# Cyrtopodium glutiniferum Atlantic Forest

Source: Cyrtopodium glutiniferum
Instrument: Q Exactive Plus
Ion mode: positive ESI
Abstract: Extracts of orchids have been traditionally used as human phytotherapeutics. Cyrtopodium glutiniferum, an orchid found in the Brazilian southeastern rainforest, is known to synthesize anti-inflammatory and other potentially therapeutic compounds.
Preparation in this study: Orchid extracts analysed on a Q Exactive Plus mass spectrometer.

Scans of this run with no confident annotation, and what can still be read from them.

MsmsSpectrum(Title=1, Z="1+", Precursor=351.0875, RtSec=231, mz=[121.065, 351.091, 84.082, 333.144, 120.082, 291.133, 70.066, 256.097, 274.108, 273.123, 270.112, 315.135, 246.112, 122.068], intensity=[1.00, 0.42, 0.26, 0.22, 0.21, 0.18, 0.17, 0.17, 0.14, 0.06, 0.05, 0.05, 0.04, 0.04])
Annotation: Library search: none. Formula: undetermined. Low-mass fragments fit 121.065 C8H9O+, 120.082 C8H10N+, 84.082 C5H10N+, 70.066 C4H8N+.

MsmsSpectrum(Title=2, Z="1+", Precursor=165.0661, RtSec=232, mz=[165.066, 120.081, 138.055, 148.076, 138.092, 107.050, 69.034, 137.060, 119.086, 80.050, 91.055, 110.061, 84.045, 142.967], intensity=[1.00, 0.24, 0.18, 0.10, 0.08, 0.08, 0.07, 0.05, 0.05, 0.05, 0.04, 0.04, 0.04, 0.04], assignment=["precursor", "", "C7H8NO2+ loss of HCN", "", "", "C7H7O+ loss of CH2N2O", "C4H5O+ loss of C4H4N2O", "", "", "C5H6N+ loss of C3H3NO2", "C7H7+ loss of CH2N2O2", "C6H8NO+ loss of C2HNO", "C4H6NO+ loss of C4H3NO", ""])
Annotation: Best ion formula, uncertain: C8H9N2O2+. Likely class: Pyridines and derivatives. Confidence 0.90.

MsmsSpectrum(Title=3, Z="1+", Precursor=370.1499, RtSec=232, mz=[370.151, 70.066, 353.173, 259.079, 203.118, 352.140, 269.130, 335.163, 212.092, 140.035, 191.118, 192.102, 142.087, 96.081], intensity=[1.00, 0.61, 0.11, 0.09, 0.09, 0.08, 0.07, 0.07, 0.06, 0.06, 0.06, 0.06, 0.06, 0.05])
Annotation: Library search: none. Formula: undetermined. Precursor loses H2O to 352.140. Low-mass fragments fit 142.087 C7H12NO2+, 140.035 C6H6NO3+, 96.081 C6H10N+.

MsmsSpectrum(Title=4, Z="1+", Precursor=174.1127, RtSec=235, mz=[98.985, 114.092, 174.112, 86.061, 157.076, 118.066, 87.045, 130.066, 128.071, 84.081, 156.102, 110.061, 70.066, 158.060], intensity=[1.00, 0.71, 0.54, 0.40, 0.38, 0.32, 0.32, 0.30, 0.29, 0.28, 0.23, 0.22, 0.19, 0.19], assignment=["", "C6H12NO+ loss of C2H4O2", "precursor", "C4H8NO+ loss of C4H8O2", "", "", "C4H7O2+ loss of C4H9NO", "", "C6H10NO2+ loss of C2H6O", "C5H10N+ loss of C3H6O3", "C8H14NO2+ loss of H2O", "C6H8NO+ loss of C2H8O2", "C4H8N+ loss of C4H8O3", ""])
Annotation: Ion C8H16NO3+, likely [M+H]+ of C8H15NO3; structure open. Confidence 0.82.

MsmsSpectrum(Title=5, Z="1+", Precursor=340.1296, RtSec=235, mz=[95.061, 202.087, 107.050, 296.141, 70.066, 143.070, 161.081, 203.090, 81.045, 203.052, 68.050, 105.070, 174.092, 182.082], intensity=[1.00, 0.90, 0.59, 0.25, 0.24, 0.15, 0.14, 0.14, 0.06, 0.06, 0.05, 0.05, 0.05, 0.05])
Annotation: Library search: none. Tentative formulas, best first: C18H18N3O4+ 0.88. If right, neutral C18H17N3O4, [M+H]+. If C18H18N3O4+: assigned ions: 296.141 C17H18N3O2+, 202.087 C12H12NO2+, 182.082 C9H12NO3+, 174.092 C11H12NO+, 143.070 C7H11O3+, 107.050 C7H7O+, 105.070 C8H9+, 95.061 C5H7N2+, 81.045 C4H5N2+, 70.066 C4H8N+, 68.050 C4H6N+. Precursor loses CO2 to 296.141.

MsmsSpectrum(Title=6, Z="1+", Precursor=331.1389, RtSec=236, mz=[169.086, 98.985, 331.137, 125.060, 107.050, 85.029, 170.090, 151.076, 127.039, 97.029, 69.034, 176.989, 174.992, 230.094], intensity=[1.00, 0.39, 0.19, 0.18, 0.16, 0.14, 0.13, 0.07, 0.04, 0.04, 0.04, 0.04, 0.04, 0.03], assignment=["C9H13O3+ loss of C6H10O5", "", "precursor", "C7H9O2+", "C7H7O+", "C4H5O2+", "", "C9H11O2+ loss of C6H12O6", "C6H7O3+", "C5H5O2+", "", "", "", ""])
Annotation: Ion C15H23O8+, likely [M+H]+ of C15H22O8; structure open. Confidence 0.86.

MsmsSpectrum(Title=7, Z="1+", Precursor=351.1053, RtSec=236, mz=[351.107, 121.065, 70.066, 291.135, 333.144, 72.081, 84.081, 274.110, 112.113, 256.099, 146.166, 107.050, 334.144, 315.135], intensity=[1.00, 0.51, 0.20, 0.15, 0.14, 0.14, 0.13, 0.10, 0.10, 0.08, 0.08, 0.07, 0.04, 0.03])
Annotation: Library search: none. Formula: undetermined. Low-mass fragments fit 121.065 C8H9O+, 112.113 C7H14N+, 107.050 C7H7O+, 84.081 C5H10N+, 72.081 C4H10N+.

MsmsSpectrum(Title=8, Z="1+", Precursor=261.1447, RtSec=238, mz=[86.097, 132.102, 84.045, 261.145, 121.065, 244.119, 198.113, 130.050, 107.049, 149.024, 220.109, 142.050, 113.035, 87.100], intensity=[1.00, 0.65, 0.61, 0.23, 0.18, 0.15, 0.14, 0.12, 0.09, 0.09, 0.09, 0.08, 0.07, 0.07], assignment=["C5H12N+ loss of C6H9NO5", "C6H14NO2+ loss of C5H7NO3", "C4H6NO+ loss of C7H15NO4", "precursor", "C8H9O+ loss of C3H12N2O4", "C11H18NO5+ loss of NH3", "C10H16NO3+ loss of CH5NO2", "C5H8NO3+ loss of C6H13NO2", "C7H7O+ loss of C4H14N2O4", "", "", "C6H8NO3+ loss of C5H13NO2", "C4H5N2O2+ loss of C7H16O3", ""])
Annotation: Tentatively 2-[[(4S)-4-amino-4-carboxybutanoyl]amino]hexanoic acid, CCCCC(NC(=O)CCC(N)C(=O)O)C(=O)O or a related isomer (C11H20N2O5, [M+H]+). Likely class: Carboxylic acids and derivatives. Confidence 0.51.
Chance of each structure for C11H20N2O5 [M+H]+: gamma-Glutamylleucine, CC(C)CC(NC(=O)CCC(N)C(=O)O)C(=O)O, p=0.30; gamma-Glu-Ile, CCC(C)C(NC(=O)CCC(N)C(=O)O)C(=O)O, p=0.15; 2-[[(4S)-4-amino-4-carboxybutanoyl]amino]hexanoic acid, CCCCC(NC(=O)CCC(N)C(=O)O)C(=O)O, p=0.08; something else, p=0.47
